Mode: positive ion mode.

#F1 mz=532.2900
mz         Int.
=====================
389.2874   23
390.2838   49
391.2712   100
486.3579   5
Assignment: Ion formula probably C26H45NO8P+. The selected precursor is its M+2 isotope peak. Retention time: 16.2 min.

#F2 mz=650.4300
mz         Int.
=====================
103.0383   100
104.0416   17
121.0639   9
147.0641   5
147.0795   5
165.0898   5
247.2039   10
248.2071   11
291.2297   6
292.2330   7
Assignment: Small ions: 147.0641 C6H11O4+, 121.0639 C8H9O+, 103.0383 C4H7O3+. No formula scored well. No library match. Retention time: 16.1 min.

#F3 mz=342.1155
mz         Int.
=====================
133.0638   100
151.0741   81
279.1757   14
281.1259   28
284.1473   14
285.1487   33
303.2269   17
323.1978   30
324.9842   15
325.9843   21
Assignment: No formula scored well. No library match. Retention time: 13.6 min.

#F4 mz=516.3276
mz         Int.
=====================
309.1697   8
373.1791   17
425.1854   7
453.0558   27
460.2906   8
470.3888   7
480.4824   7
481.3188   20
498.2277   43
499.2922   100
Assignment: Ion formula probably C30H46NO6+. A better scan would help confirm this. Retention time: 13.0 min.

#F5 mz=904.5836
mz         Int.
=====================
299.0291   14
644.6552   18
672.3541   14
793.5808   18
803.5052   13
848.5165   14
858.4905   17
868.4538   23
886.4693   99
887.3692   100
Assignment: Ion formula probably C47H87NO13P+. Retention time: 12.2 min.

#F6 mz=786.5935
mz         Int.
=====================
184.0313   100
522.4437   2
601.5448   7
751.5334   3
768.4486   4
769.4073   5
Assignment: Ion formula probably C44H85NO8P+. Retention time: 15.1 min.

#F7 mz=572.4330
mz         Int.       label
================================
117.0900   10         C6H13O2+
133.0848   100        C6H13O3+
135.0793   51         C9H11O+
136.0826   39
137.0858   8
141.1626   6          C10H21+
177.1106   25         C8H17O4+
286.1494   7
287.1520   7
326.1803   5
Assignment: Ion C28H62NO10+, likely [M+NH4]+ of C28H58O10; structure open. Class: Organooxygen compounds. Retention time: 12.8 min.
Possible structures for C28H58O10 [M+NH4]+ (probability): CCCCCCCCCCOCCOCCOCCOCCOCCOCCOCCOCCOCCO (50%) | not listed (50%)

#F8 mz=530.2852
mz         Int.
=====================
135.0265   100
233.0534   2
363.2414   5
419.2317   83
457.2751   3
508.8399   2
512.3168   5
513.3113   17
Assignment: Formula candidates: C25H44N3O7S+ 0.17. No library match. Retention time: 12.3 min.

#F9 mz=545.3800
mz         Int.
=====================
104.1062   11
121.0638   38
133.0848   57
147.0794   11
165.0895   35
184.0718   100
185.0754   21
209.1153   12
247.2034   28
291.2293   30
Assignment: Small ions: 133.0848 C6H13O3+, 121.0638 C8H9O+, 104.1062 C5H14NO+. No formula scored well. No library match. Retention time: 15.9 min.

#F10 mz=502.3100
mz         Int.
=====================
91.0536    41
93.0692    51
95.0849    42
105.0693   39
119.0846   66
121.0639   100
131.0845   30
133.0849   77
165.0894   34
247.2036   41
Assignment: Small ions: 133.0849 C6H13O3+, 131.0845 C10H11+, 121.0639 C8H9O+, 119.0846 C9H11+, 105.0693 C8H9+, 95.0849 C7H11+, 93.0692 C7H9+, 91.0536 C7H7+. Formula candidates: C22H49NO9P+ 0.48; C29H44NO6+ 0.11. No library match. Retention time: 13.9 min.

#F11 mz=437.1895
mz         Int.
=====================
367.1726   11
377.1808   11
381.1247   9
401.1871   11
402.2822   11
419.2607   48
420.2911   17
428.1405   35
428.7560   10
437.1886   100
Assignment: Ion formula probably C24H30NaO6+. Another ion of the same compound would help confirm this. Some main peaks are unassigned, so the spectrum may be mixed. Retention time: 13.8 min.

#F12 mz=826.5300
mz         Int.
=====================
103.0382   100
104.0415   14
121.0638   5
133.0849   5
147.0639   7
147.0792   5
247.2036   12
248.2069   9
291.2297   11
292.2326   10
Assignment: Small ions: 133.0849 C6H13O3+, 121.0638 C8H9O+, 103.0382 C4H7O3+. No formula scored well. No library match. Retention time: 15.2 min.

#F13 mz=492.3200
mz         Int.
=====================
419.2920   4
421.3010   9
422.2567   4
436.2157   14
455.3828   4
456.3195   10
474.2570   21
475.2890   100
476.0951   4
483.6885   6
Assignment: Ion formula probably C28H47NO4P+. Another ion of the same compound would help confirm this. Retention time: 15.1 min.

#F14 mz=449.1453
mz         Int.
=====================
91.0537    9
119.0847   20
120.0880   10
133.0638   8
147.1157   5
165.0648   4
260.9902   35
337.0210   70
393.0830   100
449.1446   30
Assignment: Losses from the precursor: C4H8 to 393.0830. Formula candidates: C20H25N4O6S+ 0.64. Top candidate: [M+H]+ of C20H24N4O6S. Assuming C20H25N4O6S+: fragment formulas: 393.0830 C16H17N4O6S+, 337.0210 C12H9N4O6S+, 260.9902 C6H5N4O6S+, 165.0648 C8H9N2O2+, 147.1157 C11H15+, 133.0638 C9H9O+, 119.0847 C9H11+, 91.0537 C7H7+. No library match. Retention time: 12.6 min.

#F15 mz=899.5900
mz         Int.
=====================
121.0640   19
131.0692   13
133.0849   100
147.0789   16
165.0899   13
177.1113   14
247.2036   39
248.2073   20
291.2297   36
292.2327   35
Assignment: Small ions: 133.0849 C6H13O3+, 131.0692 C6H11O3+, 121.0640 C8H9O+. No formula scored well. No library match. Retention time: 13.9 min.

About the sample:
Organism: Homo sapiens
Mass spectrometer: LTQ Orbitrap Velos
Preparation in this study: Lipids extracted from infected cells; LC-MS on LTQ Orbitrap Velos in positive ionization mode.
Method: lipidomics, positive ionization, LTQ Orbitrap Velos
Material: cells
Strain: 2B4
Time: 60 h post-infection
Treatment: icSARS-CoV infection
Dose: MOI 5
Study: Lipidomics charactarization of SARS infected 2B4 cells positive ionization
